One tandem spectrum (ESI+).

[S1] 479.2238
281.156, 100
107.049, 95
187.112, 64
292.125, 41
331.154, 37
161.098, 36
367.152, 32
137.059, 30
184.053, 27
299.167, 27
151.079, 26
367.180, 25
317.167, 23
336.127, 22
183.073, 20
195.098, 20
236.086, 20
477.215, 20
Ion formula probably C25H35O9+. A better scan would help confirm this. Retention time: 3.2 min.
Assigned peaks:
  107.049: C7H7O+
  137.059: C8H9O2+
  161.098: C11H13O+
  187.112: C13H15O+
  331.154: C19H23O5+ loss of C6H12O4
  367.152: C22H23O5+ loss of C3H12O4
Ranked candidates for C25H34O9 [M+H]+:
  OCC1OC(OC(CCc2ccc(O)cc2)CC(O)CCc2ccc(O)cc2)C(O)C(O)C1O 23%
  OCC1OC(OC(CCc2ccc(O)cc2)C(O)CCCc2ccc(O)cc2)C(O)C(O)C1O 3%
  OCC1OC(OC(CCCCc2ccc(O)c(O)c2)CCc2ccc(O)cc2)C(O)C(O)C1O 3%
  something else 71%

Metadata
MS platform: maXis
Method: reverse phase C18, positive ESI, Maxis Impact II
Run type: blank
Dataset: Lululemon clothes study
Tags: clothes, beauty
